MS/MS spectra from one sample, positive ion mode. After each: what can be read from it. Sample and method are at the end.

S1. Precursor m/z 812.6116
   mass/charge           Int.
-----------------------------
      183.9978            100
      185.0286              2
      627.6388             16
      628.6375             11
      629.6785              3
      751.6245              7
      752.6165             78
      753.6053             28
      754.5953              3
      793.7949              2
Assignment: Ion formula probably C46H87NO8P+. A better scan would help confirm this. Eluted at 3506 s.

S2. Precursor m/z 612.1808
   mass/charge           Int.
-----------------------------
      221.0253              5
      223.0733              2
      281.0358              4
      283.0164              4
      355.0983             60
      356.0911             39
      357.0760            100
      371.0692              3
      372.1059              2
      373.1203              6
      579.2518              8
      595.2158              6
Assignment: Likely siloxane background ion. A better scan would help confirm this. Eluted at 3513 s.

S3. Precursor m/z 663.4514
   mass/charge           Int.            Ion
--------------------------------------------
      439.2025             14   C26H32O4P+
      495.2648            100   C30H40O4P+
      551.3278             77   C34H48O4P+
      607.3900             22 C38H56O4P+ (C4H8 lost)
Assignment: [M+H]+ of C42H63O4P; probably Tris(2,4-di-tert-butylphenyl)phosphate, CC(C)(C)c1ccc(OP(=O)(Oc2ccc(C(C)(C)C)cc2C(C)(C)C)Oc2ccc(C(C)(C)C)cc2C(C)(C)C)c(C(C)(C)C)c1 or a near isomer. Class: Organic phosphoric acids and derivatives. Eluted at 3516 s.
Possible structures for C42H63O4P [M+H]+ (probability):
Tris(2,4-di-tert-butylphenyl)phosphate, CC(C)(C)c1ccc(OP(=O)(Oc2ccc(C(C)(C)C)cc2C(C)(C)C)Oc2ccc(C(C)(C)C)cc2C(C)(C)C)c(C(C)(C)C)c1, p=40%
tris(3,5-ditert-butylphenyl) phosphate, CC(C)(C)c1cc(OP(=O)(Oc2cc(C(C)(C)C)cc(C(C)(C)C)c2)Oc2cc(C(C)(C)C)cc(C(C)(C)C)c2)cc(C(C)(C)C)c1, p=4%
none of these, p=56%

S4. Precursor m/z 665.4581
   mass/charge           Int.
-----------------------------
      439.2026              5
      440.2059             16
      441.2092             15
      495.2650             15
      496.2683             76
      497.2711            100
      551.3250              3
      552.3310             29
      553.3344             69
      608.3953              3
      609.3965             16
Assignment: Ion formula probably C42H64O4P+. What was isolated is the M+2 isotope of that ion. Eluted at 3519 s.

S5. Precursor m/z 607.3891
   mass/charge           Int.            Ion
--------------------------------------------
      383.1405              3
      439.2027             25   C26H32O4P+
      495.2650            100   C30H40O4P+
      551.3281             27 C34H48O4P+ (C4H8 lost)
      607.3901              2 C38H56O4P+ precursor
Assignment: C38H56O4P+; most likely C38H55O4P as [M+H]+. No structure assigned. Class: Organic phosphoric acids and derivatives. Eluted at 3519 s.
Possible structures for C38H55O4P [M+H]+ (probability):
CC(C)(C)c1ccc(OP(=O)(Oc2ccc(C(C)(C)C)cc2C(C)(C)C)Oc2ccc(C(C)(C)C)cc2C(C)(C)C)cc1 (in silico), p=16%
(2-tert-butylphenyl) bis(2,4-ditert-butylphenyl) phosphate, CC(C)(C)c1ccc(OP(=O)(Oc2ccccc2C(C)(C)C)Oc2ccc(C(C)(C)C)cc2C(C)(C)C)c(C(C)(C)C)c1, p=4%
none of these, p=80%

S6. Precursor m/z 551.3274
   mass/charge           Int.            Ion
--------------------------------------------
      282.2789              3
      296.2943              3
      327.0773              2
      383.1403             20   C22H24O4P+
      439.2026             70   C26H32O4P+
      495.2650            100 C30H40O4P+ (C4H8 lost)
      551.3278              5 C34H48O4P+ precursor
Assignment: Tentatively bis(2,4-ditert-butylphenyl) phenyl phosphate, CC(C)(C)c1ccc(OP(=O)(Oc2ccccc2)Oc2ccc(C(C)(C)C)cc2C(C)(C)C)c(C(C)(C)C)c1 (C34H47O4P, [M+H]+). Class: Organic phosphoric acids and derivatives. Eluted at 3522 s.
Possible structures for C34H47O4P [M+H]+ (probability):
bis(2,4-ditert-butylphenyl) phenyl phosphate, CC(C)(C)c1ccc(OP(=O)(Oc2ccccc2)Oc2ccc(C(C)(C)C)cc2C(C)(C)C)c(C(C)(C)C)c1, p=55%
none of these, p=45%

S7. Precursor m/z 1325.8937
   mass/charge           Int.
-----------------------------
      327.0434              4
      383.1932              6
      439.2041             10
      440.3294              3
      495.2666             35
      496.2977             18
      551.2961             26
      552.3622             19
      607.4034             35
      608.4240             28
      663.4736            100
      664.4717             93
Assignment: The ion is C84H127O8P2+. This ion alone may not settle the call. Some main peaks are unassigned, so the spectrum may be mixed. Eluted at 3524 s.

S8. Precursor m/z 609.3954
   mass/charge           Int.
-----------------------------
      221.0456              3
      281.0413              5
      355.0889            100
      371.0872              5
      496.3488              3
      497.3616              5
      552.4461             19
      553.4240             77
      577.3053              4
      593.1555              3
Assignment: Ion formula probably C38H56O4P+. What was isolated is the M+2 isotope of that ion. Eluted at 3528 s.

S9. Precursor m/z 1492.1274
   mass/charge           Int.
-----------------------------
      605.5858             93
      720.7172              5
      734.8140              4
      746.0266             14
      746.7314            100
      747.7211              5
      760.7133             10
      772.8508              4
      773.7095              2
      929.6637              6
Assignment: Ion formula probably C82H161N2O16P2+. This ion alone may not settle the call. Some main peaks are unassigned, so the spectrum may be mixed. Eluted at 3529 s.

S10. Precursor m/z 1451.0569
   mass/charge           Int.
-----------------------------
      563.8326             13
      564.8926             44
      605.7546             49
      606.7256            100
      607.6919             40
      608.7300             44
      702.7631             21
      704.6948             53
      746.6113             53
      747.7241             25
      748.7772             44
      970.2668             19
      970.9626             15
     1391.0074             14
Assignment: Ion formula probably C79H154NO17P2+. A better scan would help confirm this. Some main peaks are unassigned, so the spectrum may be mixed. Eluted at 3531 s.

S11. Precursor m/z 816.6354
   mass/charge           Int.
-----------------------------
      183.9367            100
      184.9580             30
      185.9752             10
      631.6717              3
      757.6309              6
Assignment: Ion formula probably C46H89NO8P+. What was isolated is the M+2 isotope of that ion. Eluted at 3533 s.

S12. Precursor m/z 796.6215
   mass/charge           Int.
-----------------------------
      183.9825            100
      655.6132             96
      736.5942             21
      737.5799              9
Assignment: Ion formula probably C46H87NO7P+. A better scan would help confirm this. Eluted at 3536 s.

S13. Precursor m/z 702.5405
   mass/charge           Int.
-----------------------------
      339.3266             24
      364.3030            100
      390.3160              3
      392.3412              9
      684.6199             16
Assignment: The ion is C39H77NO7P+. A better scan would help confirm this. Eluted at 3540 s.

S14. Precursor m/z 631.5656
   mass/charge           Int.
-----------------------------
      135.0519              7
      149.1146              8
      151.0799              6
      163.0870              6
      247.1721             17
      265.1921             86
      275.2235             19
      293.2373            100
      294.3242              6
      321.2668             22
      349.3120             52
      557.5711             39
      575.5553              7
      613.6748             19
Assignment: The ion is C41H75O4+. A better scan would help confirm this. Eluted at 3549 s.

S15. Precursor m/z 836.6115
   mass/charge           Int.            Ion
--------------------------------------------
      146.9816            100   C2H5NaO4P+
      184.0731             35
      265.2521              3
      293.2834              3
      467.2533              6 C23H41NaO6P+
      495.2838              2
      631.5650             54    C41H75O4+
      653.5466            100
      777.5400             27 C43H79NaO8P+ (C3H9N lost)
      836.6137             10 C46H88NNaO8P+ precursor
Assignment: C46H88NNaO8P+; most likely C46H88NO8P as [M+Na]+. No structure assigned. Class: Glycerophospholipids. Eluted at 3552 s.

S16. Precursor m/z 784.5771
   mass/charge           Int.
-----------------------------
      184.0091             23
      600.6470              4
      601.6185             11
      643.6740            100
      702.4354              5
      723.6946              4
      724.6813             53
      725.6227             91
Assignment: Ion formula probably C42H84NNaO8P+. This ion alone may not settle the call. Some main peaks are unassigned, so the spectrum may be mixed. Eluted at 3560 s.

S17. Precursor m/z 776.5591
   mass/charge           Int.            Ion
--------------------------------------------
      120.9660              8
      145.9977              2
      164.0082             20
      184.0732            100   C5H15NO4P+
      185.0768              6
      186.0775              3
      307.2993              5     C21H39O+
      385.2734              8    C25H37O3+
      414.2743              2
      465.2371              7
      613.5552              7    C41H73O3+
      635.5366             14
      733.5131             39 C43H74O7P+ (C2H5N lost)
Assignment: Ion formula probably C45H79NO7P+. A better scan would help confirm this. Eluted at 3564 s.

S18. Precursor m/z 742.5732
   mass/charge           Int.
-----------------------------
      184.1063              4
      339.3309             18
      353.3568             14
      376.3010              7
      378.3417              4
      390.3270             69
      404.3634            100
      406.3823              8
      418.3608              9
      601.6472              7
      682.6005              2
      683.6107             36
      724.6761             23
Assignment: Ion formula probably C42H81NO7P+. A better scan would help confirm this. Eluted at 3566 s.

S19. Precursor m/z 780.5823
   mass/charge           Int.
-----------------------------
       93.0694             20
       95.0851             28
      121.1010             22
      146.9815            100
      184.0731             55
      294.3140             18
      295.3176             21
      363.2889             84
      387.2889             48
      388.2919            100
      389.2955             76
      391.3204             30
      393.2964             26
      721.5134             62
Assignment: Small ions: 121.1010 C9H13+, 95.0851 C7H11+, 93.0694 C7H9+. Eluted at 3569 s.

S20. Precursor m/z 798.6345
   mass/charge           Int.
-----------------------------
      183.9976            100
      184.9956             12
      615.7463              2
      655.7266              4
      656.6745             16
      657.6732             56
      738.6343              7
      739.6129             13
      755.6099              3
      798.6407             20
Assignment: Ion formula probably C46H89NO7P+. A better scan would help confirm this. Some main peaks are unassigned, so the spectrum may be mixed. Eluted at 3570 s.

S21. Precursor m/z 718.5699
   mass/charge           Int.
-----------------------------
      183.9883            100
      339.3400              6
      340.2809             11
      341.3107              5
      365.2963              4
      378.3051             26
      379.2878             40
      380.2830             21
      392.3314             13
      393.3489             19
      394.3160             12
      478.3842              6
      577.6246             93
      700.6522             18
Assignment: Ion formula probably C40H81NO7P+. A better scan would help confirm this. Eluted at 3571 s.

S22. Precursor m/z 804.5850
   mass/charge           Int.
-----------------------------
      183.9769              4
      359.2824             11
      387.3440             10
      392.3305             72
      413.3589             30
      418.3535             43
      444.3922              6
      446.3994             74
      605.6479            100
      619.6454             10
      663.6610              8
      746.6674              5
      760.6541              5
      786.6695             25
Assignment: The ion is C47H83NO7P+. A better scan would help confirm this. Eluted at 3572 s.

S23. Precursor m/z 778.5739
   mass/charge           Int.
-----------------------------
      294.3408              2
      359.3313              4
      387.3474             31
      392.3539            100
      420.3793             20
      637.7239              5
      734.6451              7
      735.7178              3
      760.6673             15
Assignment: Ion formula probably C45H81NO7P+. A better scan would help confirm this. Eluted at 3579 s.

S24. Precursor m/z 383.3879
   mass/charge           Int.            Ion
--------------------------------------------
       95.0851             17       C7H11+
       97.1009             20       C7H13+
      103.0751             40     C5H11O2+
      109.1009             14       C8H13+
      117.0907             18     C6H13O2+
      121.1010             16       C9H13+
      125.0960             15      C8H13O+
      135.1168             21      C10H15+
      139.1115             20      C9H15O+
      149.1323             17      C11H17+
      153.1273             15     C10H17O+
      163.1480             14      C12H19+
      327.0777            100
      383.3879             84 C25H51O2+ precursor
Assignment: C25H51O2+; most likely C25H50O2 as [M+H]+. No structure assigned. Class: Fatty Acyls. Eluted at 3580 s.
Possible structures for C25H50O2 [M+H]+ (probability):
Methyl tetracosanoate, CCCCCCCCCCCCCCCCCCCCCCCC(=O)OC, p=38%
none of these, p=62%

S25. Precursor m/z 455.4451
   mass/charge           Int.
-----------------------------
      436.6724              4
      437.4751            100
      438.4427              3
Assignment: Ion formula probably C29H59O3+. A better scan would help confirm this. Some main peaks are unassigned, so the spectrum may be mixed. Eluted at 3585 s.

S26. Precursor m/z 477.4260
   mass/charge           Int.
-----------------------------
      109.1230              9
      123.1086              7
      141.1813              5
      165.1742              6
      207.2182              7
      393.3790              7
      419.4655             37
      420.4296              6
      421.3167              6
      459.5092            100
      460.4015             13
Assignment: Ion formula probably C29H58NaO3+. This ion alone may not settle the call. Eluted at 3589 s.

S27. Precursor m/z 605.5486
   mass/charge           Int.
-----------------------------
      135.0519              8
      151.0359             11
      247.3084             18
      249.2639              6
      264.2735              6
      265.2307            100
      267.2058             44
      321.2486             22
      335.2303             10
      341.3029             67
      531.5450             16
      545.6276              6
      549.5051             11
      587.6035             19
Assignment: Ion formula probably C39H73O4+. Eluted at 3593 s.

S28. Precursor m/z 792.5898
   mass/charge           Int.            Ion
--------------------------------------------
      184.0372             18   C4H11NO5P+
      185.0399              6
      186.0379              4
      361.3480              5
      387.3586             38
      406.3795            100
      432.3876             31
      605.6877              4
      606.6766              5
      607.6774             27
      651.6500             12
      668.7112              3
      733.6407             12
      774.6848             17
Assignment: C46H83NO7P+; most likely C46H82NO7P as [M+H]+. No structure assigned. A better scan would help confirm this. Eluted at 3602 s.

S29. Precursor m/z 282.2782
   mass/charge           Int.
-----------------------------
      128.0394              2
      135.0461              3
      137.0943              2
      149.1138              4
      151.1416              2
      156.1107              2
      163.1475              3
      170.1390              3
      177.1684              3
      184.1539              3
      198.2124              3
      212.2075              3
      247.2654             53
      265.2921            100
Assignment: Ion formula probably C18H36NO+. Some main peaks are unassigned, so the spectrum may be mixed. Eluted at 3604 s.

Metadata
Organism or sample type: Homo sapiens
MS platform: LTQ Orbitrap Velos
Treatment: MERS-CoV delta16 mutant infection
Time: 12 hours
Material: Calu-3 2B4 cells
Method: lipidomics, positive mode
Dataset: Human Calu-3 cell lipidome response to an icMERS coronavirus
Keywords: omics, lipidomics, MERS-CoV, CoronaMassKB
